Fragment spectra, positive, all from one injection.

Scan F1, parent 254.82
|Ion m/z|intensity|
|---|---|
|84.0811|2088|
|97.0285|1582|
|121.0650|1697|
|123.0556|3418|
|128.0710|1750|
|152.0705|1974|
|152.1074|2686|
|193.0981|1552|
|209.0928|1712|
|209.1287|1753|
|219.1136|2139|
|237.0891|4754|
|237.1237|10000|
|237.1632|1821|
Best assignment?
Reads as inorganic or metal-containing ion. A better scan would help confirm this. (p = 0.78). tR 0.6 min.

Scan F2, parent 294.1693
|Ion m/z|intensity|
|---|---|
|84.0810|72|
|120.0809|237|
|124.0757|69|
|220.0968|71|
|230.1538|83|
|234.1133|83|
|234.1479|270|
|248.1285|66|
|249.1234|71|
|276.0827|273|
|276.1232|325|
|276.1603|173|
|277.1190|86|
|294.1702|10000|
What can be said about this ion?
Fragments with one fitting formula: 124.0757 C7H10NO+, 120.0809 C8H10N+, 84.0810 C5H10N+. Often a marker: 120.0809 (phenylalanine immonium), 84.0810 (lysine or pipecolate immonium); isomers are possible. tR 1.9 min.

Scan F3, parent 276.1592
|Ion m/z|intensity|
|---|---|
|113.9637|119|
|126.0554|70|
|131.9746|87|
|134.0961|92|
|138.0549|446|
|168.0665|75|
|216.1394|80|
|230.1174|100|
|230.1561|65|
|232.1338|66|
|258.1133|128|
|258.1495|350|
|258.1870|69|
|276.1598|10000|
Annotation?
Fragments with one fitting formula: 138.0549 C7H8NO2+, 134.0961 C9H12N+, 126.0554 C6H8NO2+. tR 0.7 min.

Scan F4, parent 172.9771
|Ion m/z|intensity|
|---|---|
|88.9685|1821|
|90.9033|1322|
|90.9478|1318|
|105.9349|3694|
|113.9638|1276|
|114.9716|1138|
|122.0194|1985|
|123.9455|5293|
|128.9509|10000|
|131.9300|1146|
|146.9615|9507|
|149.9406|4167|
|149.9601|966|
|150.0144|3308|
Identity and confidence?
Reads as inorganic or metal-containing ion. (p = 0.80). tR 0.8 min.

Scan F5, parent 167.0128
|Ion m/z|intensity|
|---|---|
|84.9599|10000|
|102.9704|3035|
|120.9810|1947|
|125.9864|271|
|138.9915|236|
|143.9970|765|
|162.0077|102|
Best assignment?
Reads as inorganic or metal-containing ion. (p = 0.80). tR 0.6 min.

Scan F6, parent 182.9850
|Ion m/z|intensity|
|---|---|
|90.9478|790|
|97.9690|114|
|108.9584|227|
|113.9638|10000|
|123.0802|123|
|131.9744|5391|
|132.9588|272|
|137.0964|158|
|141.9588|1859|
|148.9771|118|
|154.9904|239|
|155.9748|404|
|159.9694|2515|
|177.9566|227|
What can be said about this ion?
Reads as inorganic or metal-containing ion. (p = 0.80). tR 0.5 min.

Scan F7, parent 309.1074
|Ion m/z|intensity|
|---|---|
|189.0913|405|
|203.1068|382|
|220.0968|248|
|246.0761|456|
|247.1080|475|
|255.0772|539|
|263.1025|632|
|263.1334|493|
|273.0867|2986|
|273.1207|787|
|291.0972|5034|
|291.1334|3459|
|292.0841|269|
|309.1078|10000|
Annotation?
Unassigned. tR 1.5 min.

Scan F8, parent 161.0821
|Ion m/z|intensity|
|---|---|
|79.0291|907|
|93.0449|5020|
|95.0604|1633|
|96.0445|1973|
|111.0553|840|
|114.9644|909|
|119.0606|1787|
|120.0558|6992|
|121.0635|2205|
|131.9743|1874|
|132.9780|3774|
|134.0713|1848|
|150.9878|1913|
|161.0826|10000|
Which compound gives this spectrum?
Fragments with one fitting formula: 134.0713 C7H8N3+, 120.0558 C6H6N3+, 119.0606 C7H7N2+, 96.0445 C5H6NO+, 93.0449 C5H5N2+, 79.0291 C4H3N2+. tR 0.5 min.

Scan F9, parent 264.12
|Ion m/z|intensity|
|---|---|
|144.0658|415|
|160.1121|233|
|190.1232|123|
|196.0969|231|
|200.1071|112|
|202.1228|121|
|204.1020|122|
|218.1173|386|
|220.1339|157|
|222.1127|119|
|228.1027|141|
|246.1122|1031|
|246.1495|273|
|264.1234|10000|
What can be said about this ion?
Fragments with one fitting formula: 144.0658 C6H10NO3+. tR 0.7 min.

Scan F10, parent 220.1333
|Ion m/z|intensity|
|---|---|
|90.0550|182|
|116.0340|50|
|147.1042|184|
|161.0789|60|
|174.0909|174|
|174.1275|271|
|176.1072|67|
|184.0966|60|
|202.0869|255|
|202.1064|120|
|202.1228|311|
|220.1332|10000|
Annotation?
Fragments with one fitting formula: 174.1275 C12H16N+, 90.0550 C3H8NO2+. tR 1.9 min.

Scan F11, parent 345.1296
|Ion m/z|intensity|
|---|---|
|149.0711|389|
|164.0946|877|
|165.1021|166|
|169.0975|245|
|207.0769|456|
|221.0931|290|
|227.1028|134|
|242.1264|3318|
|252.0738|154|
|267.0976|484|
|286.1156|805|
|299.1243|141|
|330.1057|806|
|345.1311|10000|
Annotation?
Fragments with one fitting formula: 169.0975 C8H13N2O2+, 165.1021 C9H13N2O+. tR 0.6 min.

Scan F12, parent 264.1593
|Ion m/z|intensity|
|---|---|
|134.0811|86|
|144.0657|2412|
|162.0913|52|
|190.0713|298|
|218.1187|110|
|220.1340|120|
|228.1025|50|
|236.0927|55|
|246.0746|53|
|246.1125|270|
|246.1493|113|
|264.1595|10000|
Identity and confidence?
Fragments with one fitting formula: 144.0657 C6H10NO3+. tR 1.2 min.

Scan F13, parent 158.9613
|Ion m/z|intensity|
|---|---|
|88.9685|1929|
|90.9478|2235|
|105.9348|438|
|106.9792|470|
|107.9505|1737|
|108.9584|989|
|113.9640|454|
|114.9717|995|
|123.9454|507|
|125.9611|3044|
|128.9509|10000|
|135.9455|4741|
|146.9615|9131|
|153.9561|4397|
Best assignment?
Reads as inorganic or metal-containing ion. (p = 0.80). tR 0.5 min.

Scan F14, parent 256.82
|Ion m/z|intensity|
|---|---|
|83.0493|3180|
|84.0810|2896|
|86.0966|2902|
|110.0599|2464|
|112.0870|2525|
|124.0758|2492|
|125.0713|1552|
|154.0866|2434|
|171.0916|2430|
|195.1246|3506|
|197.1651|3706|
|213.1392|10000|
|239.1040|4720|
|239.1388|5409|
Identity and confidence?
Reads as inorganic or metal-containing ion. A better scan would help confirm this. (p = 0.75). tR 0.6 min.

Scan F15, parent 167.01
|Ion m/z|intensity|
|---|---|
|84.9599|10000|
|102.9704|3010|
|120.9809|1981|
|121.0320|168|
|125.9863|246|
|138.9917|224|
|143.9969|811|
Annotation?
Reads as calcium adduct ion (CaC3H8N2O2Na+). (p = 0.86). tR 0.7 min.

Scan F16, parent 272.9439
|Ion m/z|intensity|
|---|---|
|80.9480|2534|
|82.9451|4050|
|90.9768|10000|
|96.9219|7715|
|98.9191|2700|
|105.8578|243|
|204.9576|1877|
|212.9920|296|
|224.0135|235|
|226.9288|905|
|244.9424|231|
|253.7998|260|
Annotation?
Reads as inorganic or metal-containing ion. (p = 0.80). tR 0.6 min.

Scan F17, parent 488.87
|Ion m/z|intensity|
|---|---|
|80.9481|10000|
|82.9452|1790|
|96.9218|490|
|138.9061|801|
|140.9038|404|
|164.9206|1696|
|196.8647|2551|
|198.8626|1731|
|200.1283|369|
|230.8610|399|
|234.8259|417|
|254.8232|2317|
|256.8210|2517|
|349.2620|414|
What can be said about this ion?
Reads as inorganic or metal-containing ion. (p = 0.80). tR 0.6 min.

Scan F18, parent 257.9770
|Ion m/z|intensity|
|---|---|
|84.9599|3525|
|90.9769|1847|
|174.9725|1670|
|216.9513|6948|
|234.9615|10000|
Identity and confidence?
Reads as inorganic or metal-containing ion. (p = 0.80). tR 0.6 min.

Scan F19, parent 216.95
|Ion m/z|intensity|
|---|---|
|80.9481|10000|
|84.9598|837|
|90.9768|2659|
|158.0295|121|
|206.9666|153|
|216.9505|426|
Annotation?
Reads as inorganic or metal-containing ion. (p = 0.80). tR 0.6 min.

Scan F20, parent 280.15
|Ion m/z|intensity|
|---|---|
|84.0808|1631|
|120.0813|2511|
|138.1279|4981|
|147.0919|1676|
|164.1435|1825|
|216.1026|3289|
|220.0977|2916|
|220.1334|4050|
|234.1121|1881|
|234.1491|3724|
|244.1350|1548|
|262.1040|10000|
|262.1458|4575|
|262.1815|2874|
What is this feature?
Fragments with one fitting formula: 147.0919 C9H11N2+, 120.0813 C8H10N+, 84.0808 C5H10N+. Often a marker: 120.0813 (phenylalanine immonium), 84.0808 (lysine or pipecolate immonium); isomers are possible. tR 0.7 min.

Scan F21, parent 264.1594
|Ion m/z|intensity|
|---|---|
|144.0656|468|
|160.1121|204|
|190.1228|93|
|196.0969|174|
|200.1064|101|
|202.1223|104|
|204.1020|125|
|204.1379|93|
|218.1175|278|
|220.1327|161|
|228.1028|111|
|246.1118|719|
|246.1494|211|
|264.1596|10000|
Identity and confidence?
Fragments with one fitting formula: 160.1121 C11H14N+, 144.0656 C6H10NO3+. tR 0.7 min.

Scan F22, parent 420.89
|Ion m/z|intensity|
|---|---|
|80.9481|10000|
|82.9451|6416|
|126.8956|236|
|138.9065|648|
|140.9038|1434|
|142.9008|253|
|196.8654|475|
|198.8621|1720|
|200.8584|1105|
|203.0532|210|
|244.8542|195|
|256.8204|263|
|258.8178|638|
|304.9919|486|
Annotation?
Reads as inorganic or metal-containing ion. (p = 0.80). tR 0.6 min.

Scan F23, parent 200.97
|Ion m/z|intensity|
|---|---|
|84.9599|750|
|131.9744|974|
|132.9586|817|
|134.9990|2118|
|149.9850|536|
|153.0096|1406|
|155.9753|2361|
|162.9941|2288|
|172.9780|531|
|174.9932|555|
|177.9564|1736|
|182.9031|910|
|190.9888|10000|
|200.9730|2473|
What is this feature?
Reads as inorganic or metal-containing ion. A better scan would help confirm this. (p = 0.78). tR 0.6 min.

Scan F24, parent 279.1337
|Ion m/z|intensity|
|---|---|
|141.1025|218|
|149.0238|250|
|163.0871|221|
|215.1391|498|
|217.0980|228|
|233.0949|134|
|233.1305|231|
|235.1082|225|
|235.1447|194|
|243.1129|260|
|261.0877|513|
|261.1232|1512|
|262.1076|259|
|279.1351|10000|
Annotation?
Fragments with one fitting formula: 141.1025 C7H13N2O+. tR 1.9 min.

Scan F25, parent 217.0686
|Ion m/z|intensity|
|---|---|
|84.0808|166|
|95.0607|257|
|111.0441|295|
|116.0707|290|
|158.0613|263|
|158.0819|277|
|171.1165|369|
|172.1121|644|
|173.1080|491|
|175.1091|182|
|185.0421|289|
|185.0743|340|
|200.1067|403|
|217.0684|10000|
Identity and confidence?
Fragments with one fitting formula: 95.0607 C5H7N2+. tR 0.7 min.

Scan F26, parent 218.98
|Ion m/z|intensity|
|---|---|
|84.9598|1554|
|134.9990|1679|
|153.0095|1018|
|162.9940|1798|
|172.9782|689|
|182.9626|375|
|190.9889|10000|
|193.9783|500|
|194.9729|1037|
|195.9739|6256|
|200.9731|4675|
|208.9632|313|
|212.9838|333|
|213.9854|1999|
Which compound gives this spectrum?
Reads as inorganic or metal-containing ion. (p = 0.80). tR 0.6 min.

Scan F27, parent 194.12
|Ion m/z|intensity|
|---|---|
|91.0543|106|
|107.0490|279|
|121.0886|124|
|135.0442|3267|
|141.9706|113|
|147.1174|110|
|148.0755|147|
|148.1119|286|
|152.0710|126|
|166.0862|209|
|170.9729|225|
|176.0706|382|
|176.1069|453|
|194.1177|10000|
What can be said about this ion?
Unassigned. tR 1.7 min.

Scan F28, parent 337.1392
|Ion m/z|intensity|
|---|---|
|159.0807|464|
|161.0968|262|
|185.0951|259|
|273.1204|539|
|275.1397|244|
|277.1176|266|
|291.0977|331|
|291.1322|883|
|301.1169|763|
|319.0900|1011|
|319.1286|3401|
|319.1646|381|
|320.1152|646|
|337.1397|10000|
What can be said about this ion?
No annotation. tR 1.8 min.

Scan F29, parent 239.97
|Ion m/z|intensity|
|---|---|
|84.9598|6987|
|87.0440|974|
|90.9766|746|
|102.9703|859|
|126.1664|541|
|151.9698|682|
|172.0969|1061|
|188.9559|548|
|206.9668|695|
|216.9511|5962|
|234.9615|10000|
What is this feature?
Reads as inorganic or metal-containing ion. (p = 0.80). tR 0.6 min.

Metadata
Source given for the study: environmental samples
Acquired on: Q Exactive
Material: seawater dissolved organic matter
Latitude and longitude as deposited: 34.85 N, 121.48 W
Method: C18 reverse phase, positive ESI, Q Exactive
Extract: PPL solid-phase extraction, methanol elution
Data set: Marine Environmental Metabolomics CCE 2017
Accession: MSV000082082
